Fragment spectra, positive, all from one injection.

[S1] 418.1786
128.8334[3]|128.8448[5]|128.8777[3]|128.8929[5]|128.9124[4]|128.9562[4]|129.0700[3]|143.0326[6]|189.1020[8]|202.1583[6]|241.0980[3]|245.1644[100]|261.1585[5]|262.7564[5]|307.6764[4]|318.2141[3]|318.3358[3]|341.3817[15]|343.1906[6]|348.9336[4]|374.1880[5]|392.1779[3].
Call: Ion formula probably C21H28N3O4S+. Estimated probability 0.54. Eluted at 9.4 min.
Peak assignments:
  374.1880 = C20H28N3O2S+ loss of CO2
  261.1585 = C15H21N2O2+ loss of C6H7NO2S
  245.1644 = C15H21N2O+ loss of C6H7NO3S
  202.1583 = C14H20N+
  189.1020 = C11H13N2O+
Candidates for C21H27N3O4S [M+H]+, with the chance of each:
  13% CC(C)CN(CC1OC(=O)NC1Cc1ccccc1)S(=O)(=O)c1ccc(N)cc1
  87% none of these

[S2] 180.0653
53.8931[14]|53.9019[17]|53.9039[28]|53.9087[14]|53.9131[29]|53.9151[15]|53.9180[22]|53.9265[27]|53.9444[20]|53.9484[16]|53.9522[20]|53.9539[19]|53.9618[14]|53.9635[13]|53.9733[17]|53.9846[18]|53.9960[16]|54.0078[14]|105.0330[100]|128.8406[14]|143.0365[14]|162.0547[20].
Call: The ion is C9H10NO3+. A better scan would help confirm this. Some main peaks are unassigned, so the spectrum may be mixed. Eluted at 10.0 min.

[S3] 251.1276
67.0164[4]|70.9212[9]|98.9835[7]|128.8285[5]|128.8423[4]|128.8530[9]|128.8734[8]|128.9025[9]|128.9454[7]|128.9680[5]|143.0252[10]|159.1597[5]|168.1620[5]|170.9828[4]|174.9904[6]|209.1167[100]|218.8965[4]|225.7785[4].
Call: Ion formula probably C14H19O4+. Estimated probability 0.70. Eluted at 8.7 min.
Peak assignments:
  209.1167 = C12H17O3+ loss of C2H2O
Candidates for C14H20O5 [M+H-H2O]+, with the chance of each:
  12% CCCCCc1oc(CCC(=O)O)c(C(=O)O)c1C
  88% none of these

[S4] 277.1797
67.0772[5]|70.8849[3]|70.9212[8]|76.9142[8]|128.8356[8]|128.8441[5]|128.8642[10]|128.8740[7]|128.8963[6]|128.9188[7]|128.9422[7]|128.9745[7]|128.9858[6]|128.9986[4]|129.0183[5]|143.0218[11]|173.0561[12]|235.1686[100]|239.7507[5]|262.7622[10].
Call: Ion formula probably C17H25O3+. Estimated probability 0.68. Eluted at 10.8 min.
Peak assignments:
  235.1686 = C15H23O2+ loss of C2H2O

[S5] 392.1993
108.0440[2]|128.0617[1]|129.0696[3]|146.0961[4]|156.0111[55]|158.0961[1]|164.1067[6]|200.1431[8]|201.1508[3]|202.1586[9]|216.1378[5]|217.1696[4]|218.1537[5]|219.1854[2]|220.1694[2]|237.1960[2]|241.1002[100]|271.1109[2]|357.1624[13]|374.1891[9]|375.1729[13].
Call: [M+H]+ of C20H29N3O3S; a weak lead is CC(C)CN(CC(O)C(N)Cc1ccccc1)S(=O)(=O)c1ccc(N)cc1 or something close to it. Estimated probability 0.53. Eluted at 9.4 min.
Peak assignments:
  375.1729 = C20H27N2O3S+ loss of NH3
  374.1891 = C20H28N3O2S+ loss of H2O
  357.1624 = C20H25N2O2S+ loss of H2O + NH3
  241.1002 = C11H17N2O2S+ loss of C9H13NO
  218.1537 = C14H20NO+ loss of C6H10N2O2S
  216.1378 = C14H18NO+ loss of C6H12N2O2S
  202.1586 = C14H20N+ loss of C6H10N2O3S
  200.1431 = C14H18N+ loss of C6H12N2O3S
  164.1067 = C10H14NO+
  156.0111 = C6H6NO2S+
Candidates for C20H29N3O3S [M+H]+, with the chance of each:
  42% CC(C)CN(CC(O)C(N)Cc1ccccc1)S(=O)(=O)c1ccc(N)cc1
  58% none of these

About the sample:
Species: Homo sapiens
MS platform: LTQ Orbitrap
Time: 120 min
Treatment: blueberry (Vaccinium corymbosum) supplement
Material: urine
Method: positive ionization, DDA, LTQ Orbitrap
Data set: FBMN Bilberry Blueberry Intervention Human Trial Urine
Accession: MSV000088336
